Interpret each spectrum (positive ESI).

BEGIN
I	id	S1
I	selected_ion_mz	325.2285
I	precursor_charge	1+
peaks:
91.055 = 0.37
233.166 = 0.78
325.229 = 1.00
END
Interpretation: Fragments: 233.166 C14H21N2O+, 91.055 C7H7+. Likely Denatonium, CC[N+](CC)(CC(=O)Nc1c(C)cccc1C)Cc1ccccc1 (C21H29N2O, [M]+). RT = 194 s.
Possible structures for C21H29N2O [M]+ (probability): 70% Denatonium, CC[N+](CC)(CC(=O)Nc1c(C)cccc1C)Cc1ccccc1; 3% CCCCCCCCNC(=O)c1ccc[n+](Cc2ccccc2)c1 (in silico); 27% none of these

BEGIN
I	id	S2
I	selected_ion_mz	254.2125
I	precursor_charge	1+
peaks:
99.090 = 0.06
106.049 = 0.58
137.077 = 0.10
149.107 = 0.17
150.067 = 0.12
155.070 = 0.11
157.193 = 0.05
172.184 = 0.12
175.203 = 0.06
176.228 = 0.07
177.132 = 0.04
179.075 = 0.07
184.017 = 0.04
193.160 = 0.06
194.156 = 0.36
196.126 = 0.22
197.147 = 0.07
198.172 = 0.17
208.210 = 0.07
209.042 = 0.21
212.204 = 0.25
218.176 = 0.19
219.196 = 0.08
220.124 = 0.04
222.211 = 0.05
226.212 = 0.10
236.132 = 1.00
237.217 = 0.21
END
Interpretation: Best ion formula, uncertain: C15H28NO2+. This scan alone may not settle the call. Much of the strong signal is not assigned to this ion. RT = 197 s

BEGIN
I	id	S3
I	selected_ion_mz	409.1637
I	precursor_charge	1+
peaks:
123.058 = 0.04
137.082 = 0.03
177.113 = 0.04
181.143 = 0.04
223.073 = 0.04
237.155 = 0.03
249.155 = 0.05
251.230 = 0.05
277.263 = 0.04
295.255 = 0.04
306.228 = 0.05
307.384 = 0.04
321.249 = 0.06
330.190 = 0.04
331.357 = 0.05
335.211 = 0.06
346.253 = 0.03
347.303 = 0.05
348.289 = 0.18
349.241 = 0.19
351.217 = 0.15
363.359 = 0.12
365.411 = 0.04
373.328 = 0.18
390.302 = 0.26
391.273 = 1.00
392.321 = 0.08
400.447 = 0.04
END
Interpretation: Best ion formula, uncertain: C22H26NaO6+. Another ion of the same compound would help confirm this. Much of the strong signal is not assigned to this ion. RT = 198 s

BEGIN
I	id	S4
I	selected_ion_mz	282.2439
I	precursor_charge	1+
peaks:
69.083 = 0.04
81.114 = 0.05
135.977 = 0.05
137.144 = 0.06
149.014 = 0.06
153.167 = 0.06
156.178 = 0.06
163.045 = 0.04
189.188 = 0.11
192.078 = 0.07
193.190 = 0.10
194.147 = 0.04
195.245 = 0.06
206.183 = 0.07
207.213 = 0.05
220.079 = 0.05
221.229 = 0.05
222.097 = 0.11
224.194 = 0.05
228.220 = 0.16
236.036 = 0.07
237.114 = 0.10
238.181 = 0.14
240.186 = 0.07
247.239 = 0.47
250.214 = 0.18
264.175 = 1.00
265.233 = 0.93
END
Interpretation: Best ion formula, uncertain: C17H32NO2+. This scan alone may not settle the call. Much of the strong signal is not assigned to this ion. RT = 201 s

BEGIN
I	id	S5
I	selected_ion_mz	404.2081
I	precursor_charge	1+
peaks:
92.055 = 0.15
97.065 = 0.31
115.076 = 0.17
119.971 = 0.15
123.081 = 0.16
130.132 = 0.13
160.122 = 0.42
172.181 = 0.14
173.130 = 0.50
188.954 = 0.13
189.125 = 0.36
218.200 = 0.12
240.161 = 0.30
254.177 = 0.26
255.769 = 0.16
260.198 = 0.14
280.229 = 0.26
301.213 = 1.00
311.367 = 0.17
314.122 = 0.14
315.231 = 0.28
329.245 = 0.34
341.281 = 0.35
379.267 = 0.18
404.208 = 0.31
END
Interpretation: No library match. No confident formula. Fragments with one fitting formula: 173.130 C8H17N2O2+, 115.076 C6H11O2+, 97.065 C6H9O+. RT = 202 s

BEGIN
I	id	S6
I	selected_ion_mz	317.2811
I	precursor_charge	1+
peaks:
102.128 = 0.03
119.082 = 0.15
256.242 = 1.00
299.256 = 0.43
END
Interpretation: Composition C17H37N2O3+; not identified further. This scan alone may not settle the call. RT = 204 s

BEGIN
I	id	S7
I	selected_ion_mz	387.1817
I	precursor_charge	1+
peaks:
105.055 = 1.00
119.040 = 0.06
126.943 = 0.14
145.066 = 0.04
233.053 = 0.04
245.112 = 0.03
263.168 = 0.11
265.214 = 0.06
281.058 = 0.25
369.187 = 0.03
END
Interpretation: C22H27O6+; most likely C22H26O6 as [M+H]+. No structure assigned. This scan alone may not settle the call. RT = 204 s.
Possible structures for C22H26O6 [M+H]+ (probability): 25% CC(C)(CCC(C)(C)OOC(=O)c1ccccc1)OOC(=O)c1ccccc1; 75% none of these

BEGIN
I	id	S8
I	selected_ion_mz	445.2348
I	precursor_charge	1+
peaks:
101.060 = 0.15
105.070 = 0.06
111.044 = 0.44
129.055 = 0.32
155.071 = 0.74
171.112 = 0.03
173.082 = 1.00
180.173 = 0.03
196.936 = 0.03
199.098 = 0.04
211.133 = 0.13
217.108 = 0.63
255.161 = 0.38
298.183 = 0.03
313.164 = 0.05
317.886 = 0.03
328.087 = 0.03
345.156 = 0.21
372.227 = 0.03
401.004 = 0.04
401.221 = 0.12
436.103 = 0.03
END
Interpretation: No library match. Candidate ion formulas, none certain: C24H33N2O6+ 0.50. Fragments with one fitting formula: 173.082 C8H13O4+, 155.071 C8H11O3+, 111.044 C6H7O2+. RT = 210 s

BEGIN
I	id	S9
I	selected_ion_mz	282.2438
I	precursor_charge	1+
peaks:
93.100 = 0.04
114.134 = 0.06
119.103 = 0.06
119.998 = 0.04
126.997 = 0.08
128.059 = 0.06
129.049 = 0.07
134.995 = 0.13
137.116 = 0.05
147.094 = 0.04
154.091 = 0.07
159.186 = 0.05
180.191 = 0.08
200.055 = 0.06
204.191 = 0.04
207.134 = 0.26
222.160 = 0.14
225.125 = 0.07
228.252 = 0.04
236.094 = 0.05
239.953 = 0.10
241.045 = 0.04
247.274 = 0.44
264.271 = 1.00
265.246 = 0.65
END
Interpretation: Best ion formula, uncertain: C17H32NO2+. Much of the strong signal is not assigned to this ion. RT = 212 s

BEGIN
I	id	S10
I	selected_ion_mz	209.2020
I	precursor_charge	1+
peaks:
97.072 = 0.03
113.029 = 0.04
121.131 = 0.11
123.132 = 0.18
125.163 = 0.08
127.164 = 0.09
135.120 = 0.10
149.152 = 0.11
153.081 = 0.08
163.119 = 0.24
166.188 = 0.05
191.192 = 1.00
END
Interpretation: Best ion formula, uncertain: C13H25N2+. This scan alone may not settle the call. RT = 215 s

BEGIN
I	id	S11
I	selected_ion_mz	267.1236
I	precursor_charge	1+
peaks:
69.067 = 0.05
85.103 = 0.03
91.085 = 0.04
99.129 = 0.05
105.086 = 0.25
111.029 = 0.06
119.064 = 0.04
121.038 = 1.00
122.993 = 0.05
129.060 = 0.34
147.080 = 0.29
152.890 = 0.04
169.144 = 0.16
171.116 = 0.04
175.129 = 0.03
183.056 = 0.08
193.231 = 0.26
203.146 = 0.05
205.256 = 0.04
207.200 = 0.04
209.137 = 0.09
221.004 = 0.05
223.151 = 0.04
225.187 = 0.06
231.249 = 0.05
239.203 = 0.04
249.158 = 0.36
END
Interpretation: Best ion formula, uncertain: C14H19O5+. This scan alone may not settle the call. Much of the strong signal is not assigned to this ion. RT = 219 s

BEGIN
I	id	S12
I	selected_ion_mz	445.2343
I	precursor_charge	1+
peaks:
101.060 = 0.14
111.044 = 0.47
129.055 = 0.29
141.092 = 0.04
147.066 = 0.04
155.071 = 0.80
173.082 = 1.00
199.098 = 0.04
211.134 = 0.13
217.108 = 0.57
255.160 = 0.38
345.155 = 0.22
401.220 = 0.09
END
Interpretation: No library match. Candidate ion formulas, none certain: C24H33N2O6+ 0.74. If C24H33N2O6+: peaks explained: 255.160 C14H23O4+, 217.108 C10H17O5+, 173.082 C8H13O4+, 155.071 C8H11O3+, 129.055 C6H9O3+, 111.044 C6H7O2+. RT = 220 s

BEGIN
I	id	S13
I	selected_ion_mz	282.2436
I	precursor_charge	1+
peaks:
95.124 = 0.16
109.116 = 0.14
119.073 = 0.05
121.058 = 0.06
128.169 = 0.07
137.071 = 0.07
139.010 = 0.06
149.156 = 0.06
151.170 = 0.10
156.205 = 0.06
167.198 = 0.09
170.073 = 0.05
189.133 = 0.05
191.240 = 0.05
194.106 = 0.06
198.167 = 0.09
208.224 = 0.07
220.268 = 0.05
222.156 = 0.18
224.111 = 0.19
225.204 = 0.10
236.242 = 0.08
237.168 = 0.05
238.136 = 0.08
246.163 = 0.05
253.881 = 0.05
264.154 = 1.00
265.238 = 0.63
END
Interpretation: Best ion formula, uncertain: C17H32NO2+. Much of the strong signal is not assigned to this ion. RT = 225 s

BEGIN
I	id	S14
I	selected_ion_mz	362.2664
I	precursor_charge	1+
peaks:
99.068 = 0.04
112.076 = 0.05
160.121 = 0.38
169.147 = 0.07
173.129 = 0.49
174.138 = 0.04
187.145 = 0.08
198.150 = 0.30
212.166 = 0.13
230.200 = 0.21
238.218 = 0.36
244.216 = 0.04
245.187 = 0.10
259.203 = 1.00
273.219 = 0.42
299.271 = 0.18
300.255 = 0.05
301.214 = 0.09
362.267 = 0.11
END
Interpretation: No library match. Candidate ion formulas, none certain: C17H36N3O5+ 0.25. Fragments with one fitting formula: 173.129 C8H17N2O2+. RT = 229 s

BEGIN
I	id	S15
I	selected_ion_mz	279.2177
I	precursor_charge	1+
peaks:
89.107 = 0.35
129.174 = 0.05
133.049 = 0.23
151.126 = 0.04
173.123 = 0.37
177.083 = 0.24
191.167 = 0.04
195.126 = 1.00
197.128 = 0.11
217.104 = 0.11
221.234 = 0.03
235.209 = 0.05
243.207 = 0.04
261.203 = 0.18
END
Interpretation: Best ion formula, uncertain: C14H31O5+. This scan alone may not settle the call. Much of the strong signal is not assigned to this ion. RT = 230 s

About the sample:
Organism or sample type: Homo sapiens
MS platform: LTQ Orbitrap Velos
Sample metadata: strain: HEK293T-ACE2; treatment: SARS-CoV-2 infection (USA-WA1/2020); time: 24 h; material: cells
Data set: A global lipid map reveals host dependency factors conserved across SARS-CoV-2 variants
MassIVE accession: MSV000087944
